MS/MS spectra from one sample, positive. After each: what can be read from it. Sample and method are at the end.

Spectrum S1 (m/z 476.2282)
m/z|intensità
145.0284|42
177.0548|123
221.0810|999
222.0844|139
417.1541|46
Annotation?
Ion formula probably C25H34NO8+. (p = 0.62). Retention time: 219 s.

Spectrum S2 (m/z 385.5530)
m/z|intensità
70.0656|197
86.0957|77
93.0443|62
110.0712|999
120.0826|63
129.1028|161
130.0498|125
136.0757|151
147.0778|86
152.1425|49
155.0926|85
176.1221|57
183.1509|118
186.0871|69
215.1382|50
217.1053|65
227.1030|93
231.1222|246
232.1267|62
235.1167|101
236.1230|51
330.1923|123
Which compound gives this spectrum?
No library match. No formula scored well. Low-mass fragments fit 155.0926 C6H11N4O+, 136.0757 C8H10NO+, 130.0498 C5H8NO3+, 129.1028 C6H13N2O+, 110.0712 C5H8N3+, 93.0443 C5H5N2+, 70.0656 C4H8N+. Often a marker: 136.0757 (tyrosine immonium), 110.0712 (histidine immonium), 70.0656 (proline immonium); isomers are possible. Retention time: 223 s.

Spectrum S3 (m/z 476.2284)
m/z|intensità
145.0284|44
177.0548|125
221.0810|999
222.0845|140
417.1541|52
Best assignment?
Assigned ions: 417.1541 C22H25O8+, 221.0810 C12H13O4+, 177.0548 C10H9O3+, 145.0284 C9H5O2+. Ion formula probably C25H34NO8+. (p = 0.62). Retention time: 225 s.

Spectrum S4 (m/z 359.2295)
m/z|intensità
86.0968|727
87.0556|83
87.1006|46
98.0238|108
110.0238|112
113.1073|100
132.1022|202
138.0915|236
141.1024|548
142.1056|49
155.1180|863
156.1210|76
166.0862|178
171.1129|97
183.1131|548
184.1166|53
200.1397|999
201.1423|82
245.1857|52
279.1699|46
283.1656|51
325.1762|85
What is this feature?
Peaks explained: 200.1397 C9H18N3O2+, 183.1131 C9H15N2O2+, 155.1180 C8H15N2O+, 141.1024 C7H13N2O+, 138.0915 C8H12NO+, 86.0968 C5H12N+. C16H31N4O5+; most likely C16H30N4O5 as [M+H]+. No structure assigned. Likely class: Polypeptides. (p = 1.00). Retention time: 228 s.
Possible structures for C16H30N4O5 [M+H]+ (probability): Asn-Leu-Leu, CC(C)CC(NC(=O)C(CC(C)C)NC(=O)C(N)CC(N)=O)C(=O)O (30%); other (70%)

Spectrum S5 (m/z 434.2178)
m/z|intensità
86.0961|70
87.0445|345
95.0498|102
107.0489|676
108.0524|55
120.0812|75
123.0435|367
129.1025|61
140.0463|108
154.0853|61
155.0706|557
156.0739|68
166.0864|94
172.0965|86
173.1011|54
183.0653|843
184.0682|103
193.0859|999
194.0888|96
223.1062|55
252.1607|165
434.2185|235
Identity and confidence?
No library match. No formula scored well. Low-mass fragments fit 155.0706 C8H11O3+, 129.1025 C6H13N2O+, 120.0812 C8H10N+, 107.0489 C7H7O+, 95.0498 C6H7O+, 87.0445 C4H7O2+, 86.0961 C5H12N+. Retention time: 226 s.

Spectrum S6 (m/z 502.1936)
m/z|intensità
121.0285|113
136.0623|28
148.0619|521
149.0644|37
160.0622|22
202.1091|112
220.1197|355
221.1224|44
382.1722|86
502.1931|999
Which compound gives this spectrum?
Main product ions: 220.1197 C10H14N5O+, 148.0619 C6H6N5+, 121.0285 C7H5O2+. Ion formula probably C23H28N5O8+. (p = 0.51). Retention time: 198 s.

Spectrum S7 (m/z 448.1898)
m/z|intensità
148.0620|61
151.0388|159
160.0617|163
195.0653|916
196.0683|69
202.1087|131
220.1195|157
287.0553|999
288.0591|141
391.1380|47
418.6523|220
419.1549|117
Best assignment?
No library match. No formula scored well. Low-mass fragments fit 160.0617 C7H6N5+, 148.0620 C6H6N5+. Retention time: 206 s.

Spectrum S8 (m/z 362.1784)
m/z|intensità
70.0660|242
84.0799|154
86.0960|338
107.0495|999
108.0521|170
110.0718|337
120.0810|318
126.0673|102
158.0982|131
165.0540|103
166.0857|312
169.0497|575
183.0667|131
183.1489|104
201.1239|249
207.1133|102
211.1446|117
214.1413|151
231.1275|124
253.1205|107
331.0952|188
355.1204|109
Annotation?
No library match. No formula scored well. Low-mass fragments fit 120.0810 C8H10N+, 110.0718 C5H8N3+, 107.0495 C7H7O+, 86.0960 C5H12N+. Often a marker: 120.0810 (phenylalanine immonium), 110.0718 (histidine immonium), 86.0960 (leucine or isoleucine immonium); isomers are possible. Retention time: 234 s.

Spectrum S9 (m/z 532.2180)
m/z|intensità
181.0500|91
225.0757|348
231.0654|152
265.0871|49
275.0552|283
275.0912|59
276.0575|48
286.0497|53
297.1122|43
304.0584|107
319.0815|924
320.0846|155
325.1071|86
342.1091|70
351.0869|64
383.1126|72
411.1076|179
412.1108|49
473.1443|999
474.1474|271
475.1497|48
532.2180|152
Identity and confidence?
Main product ions: 473.1443 C24H25O10+, 319.0815 C16H15O7+, 275.0552 C14H11O6+, 231.0654 C13H11O4+, 225.0757 C11H13O5+, 181.0500 C9H9O4+. C27H34NO10+; most likely C27H34NO10 as [M]+. No structure assigned. (p = 0.80). Retention time: 230 s.
Possible structures for C27H34NO10 [M]+ (probability): COc1cc(C2c3c(cc(OC)c(O)c3OC)C=C(C(=O)O)C2C(=O)OCC[N+](C)(C)C)cc(OC)c1O (in silico) (12%); other (88%)

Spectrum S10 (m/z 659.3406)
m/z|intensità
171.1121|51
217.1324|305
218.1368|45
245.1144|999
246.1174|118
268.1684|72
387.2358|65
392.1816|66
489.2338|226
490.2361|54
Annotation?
Assigned ions: 489.2338 C24H33N4O7+, 392.1816 C19H26N3O6+, 387.2358 C16H31N6O5+. [M+H]+ of C32H46N6O9; probably CC(NC(=O)C(N)C(C)C)C(=O)N1CCCC1C(=O)NC(Cc1ccccc1)C(=O)N1CCCC1C(=O)NC(CCC(=O)O)C(=O)O or a near isomer. Likely class: Carboxylic acids and derivatives. (p = 0.79). Retention time: 237 s.
Possible structures for C32H46N6O9 [M+H]+ (probability): CC(NC(=O)C(N)C(C)C)C(=O)N1CCCC1C(=O)NC(Cc1ccccc1)C(=O)N1CCCC1C(=O)NC(CCC(=O)O)C(=O)O (79%); other (21%)

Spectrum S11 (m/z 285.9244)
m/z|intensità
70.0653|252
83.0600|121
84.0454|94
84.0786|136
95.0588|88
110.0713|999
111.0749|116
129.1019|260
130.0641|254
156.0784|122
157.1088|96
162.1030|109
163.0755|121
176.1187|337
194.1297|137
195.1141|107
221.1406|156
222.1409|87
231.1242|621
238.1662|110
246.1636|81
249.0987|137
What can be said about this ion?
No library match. No formula scored well. Low-mass fragments fit 83.0600 C4H7N2+, 70.0653 C4H8N+. Often a marker: 70.0653 (proline immonium); isomers are possible. Retention time: 246 s.

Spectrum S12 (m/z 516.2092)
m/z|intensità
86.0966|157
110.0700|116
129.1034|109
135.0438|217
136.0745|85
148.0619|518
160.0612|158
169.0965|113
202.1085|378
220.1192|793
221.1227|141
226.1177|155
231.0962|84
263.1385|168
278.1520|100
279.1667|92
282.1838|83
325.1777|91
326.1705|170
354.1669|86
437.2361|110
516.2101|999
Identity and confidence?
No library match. No formula scored well. Low-mass fragments fit 148.0619 C6H6N5+, 86.0966 C5H12N+. Often a marker: 86.0966 (leucine or isoleucine immonium); isomers are possible. Retention time: 226 s.

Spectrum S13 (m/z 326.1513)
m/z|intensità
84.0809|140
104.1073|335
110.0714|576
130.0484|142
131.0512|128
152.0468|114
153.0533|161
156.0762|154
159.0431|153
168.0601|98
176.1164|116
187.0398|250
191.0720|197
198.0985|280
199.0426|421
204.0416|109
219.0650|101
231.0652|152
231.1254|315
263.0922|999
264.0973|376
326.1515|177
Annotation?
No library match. No formula scored well. Low-mass fragments fit 110.0714 C5H8N3+, 104.1073 C5H14NO+, 84.0809 C5H10N+. Often a marker: 110.0714 (histidine immonium), 104.1073 (choline); isomers are possible. Retention time: 238 s.

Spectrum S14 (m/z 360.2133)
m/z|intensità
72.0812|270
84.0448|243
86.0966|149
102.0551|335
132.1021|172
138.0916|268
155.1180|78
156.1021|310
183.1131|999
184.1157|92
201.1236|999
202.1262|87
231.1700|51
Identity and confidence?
Main product ions: 201.1236 C9H17N2O3+, 183.1131 C9H15N2O2+, 156.1021 C8H14NO2+, 102.0551 C4H8NO2+. [M+H]+ of C16H29N3O6; a weak lead is Glu-Val-Leu, CC(C)CC(NC(=O)C(NC(=O)C(N)CCC(=O)O)C(C)C)C(=O)O or something close to it. (p = 0.52). Retention time: 201 s.
Possible structures for C16H29N3O6 [M+H]+ (probability): Glu-Val-Leu, CC(C)CC(NC(=O)C(NC(=O)C(N)CCC(=O)O)C(C)C)C(=O)O (32%); Glu-Val-Ile, CCC(C)C(NC(=O)C(NC(=O)C(N)CCC(=O)O)C(C)C)C(=O)O (11%); other (57%)

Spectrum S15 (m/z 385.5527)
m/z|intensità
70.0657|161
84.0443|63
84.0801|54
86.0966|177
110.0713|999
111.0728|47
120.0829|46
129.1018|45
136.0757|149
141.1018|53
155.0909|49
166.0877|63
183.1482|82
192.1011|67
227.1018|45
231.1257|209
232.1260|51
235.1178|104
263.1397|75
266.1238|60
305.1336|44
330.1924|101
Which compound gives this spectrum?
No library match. No formula scored well. Low-mass fragments fit 136.0757 C8H10NO+, 110.0713 C5H8N3+, 86.0966 C5H12N+, 84.0443 C4H6NO+, 70.0657 C4H8N+. Often a marker: 110.0713 (histidine immonium), 86.0966 (leucine or isoleucine immonium), 70.0657 (proline immonium); isomers are possible. Retention time: 225 s.

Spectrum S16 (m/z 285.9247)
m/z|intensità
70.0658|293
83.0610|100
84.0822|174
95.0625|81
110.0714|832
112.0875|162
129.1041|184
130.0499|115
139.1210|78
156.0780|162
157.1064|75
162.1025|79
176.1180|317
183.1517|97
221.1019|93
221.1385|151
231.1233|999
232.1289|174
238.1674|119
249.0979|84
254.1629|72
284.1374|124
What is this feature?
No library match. No formula scored well. Low-mass fragments fit 83.0610 C4H7N2+. Retention time: 250 s.

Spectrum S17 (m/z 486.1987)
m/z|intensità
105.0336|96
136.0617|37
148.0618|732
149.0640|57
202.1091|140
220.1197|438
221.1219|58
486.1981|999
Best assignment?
Peaks explained: 220.1197 C10H14N5O+, 202.1091 C10H12N5+, 148.0618 C6H6N5+. Ion formula probably C23H28N5O7+. (p = 0.90). Retention time: 217 s.

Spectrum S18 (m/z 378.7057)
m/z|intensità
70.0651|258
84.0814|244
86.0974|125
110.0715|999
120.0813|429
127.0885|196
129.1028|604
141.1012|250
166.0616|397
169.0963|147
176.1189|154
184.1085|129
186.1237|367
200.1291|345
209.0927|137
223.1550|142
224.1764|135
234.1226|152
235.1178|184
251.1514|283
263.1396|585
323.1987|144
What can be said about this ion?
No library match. No formula scored well. Low-mass fragments fit 129.1028 C6H13N2O+, 120.0813 C8H10N+, 110.0715 C5H8N3+, 84.0814 C5H10N+, 70.0651 C4H8N+. Often a marker: 120.0813 (phenylalanine immonium), 110.0715 (histidine immonium), 84.0814 (lysine or pipecolate immonium); isomers are possible. Retention time: 217 s.

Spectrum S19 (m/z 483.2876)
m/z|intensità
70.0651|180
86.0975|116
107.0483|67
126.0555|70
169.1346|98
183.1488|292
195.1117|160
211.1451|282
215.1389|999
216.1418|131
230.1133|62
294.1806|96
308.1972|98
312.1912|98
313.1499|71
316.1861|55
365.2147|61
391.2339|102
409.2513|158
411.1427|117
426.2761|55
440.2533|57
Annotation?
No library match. No formula scored well. Low-mass fragments fit 126.0555 C6H8NO2+, 70.0651 C4H8N+. Often a marker: 70.0651 (proline immonium); isomers are possible. Retention time: 254 s.

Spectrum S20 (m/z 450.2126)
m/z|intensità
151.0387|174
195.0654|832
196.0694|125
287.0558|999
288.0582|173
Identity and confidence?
Ion formula probably C23H32NO8+. A better scan would help confirm this. Much of the strong signal is not assigned to this ion. Retention time: 199 s.

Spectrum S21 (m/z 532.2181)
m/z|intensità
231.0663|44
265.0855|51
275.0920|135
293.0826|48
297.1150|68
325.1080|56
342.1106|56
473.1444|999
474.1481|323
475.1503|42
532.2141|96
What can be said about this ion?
C27H34NO10+; most likely C27H34NO10 as [M]+. No structure assigned. A better scan would help confirm this. (p = 0.73). Retention time: 222 s.

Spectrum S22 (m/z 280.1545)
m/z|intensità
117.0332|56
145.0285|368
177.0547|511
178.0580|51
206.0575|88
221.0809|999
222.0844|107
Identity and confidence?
Fragments: 221.0809 C12H13O4+, 177.0547 C10H9O3+. [M]+ of C15H22NO4, probably Feruloylcholine, COc1cc(C=CC(=O)OCC[N+](C)(C)C)ccc1O. Likely class: Cinnamic acids and derivatives. (p = 0.77). Retention time: 205 s.
Possible structures for C15H22NO4 [M]+ (probability): Feruloylcholine, COc1cc(C=CC(=O)OCC[N+](C)(C)C)ccc1O (77%); COc1ccc(C=CC(=O)OCC[N+](C)(C)C)cc1O (5%); other (18%)

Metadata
Source given for the study: food metagenome
MS platform: maXis
Preparation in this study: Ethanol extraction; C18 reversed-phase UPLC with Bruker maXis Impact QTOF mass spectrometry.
Method: C18 RP-UPLC, Bruker maXis Impact QTOF
Extract: ethanol
Material: food
Project: ONR - Human Diet - QTOF
Repository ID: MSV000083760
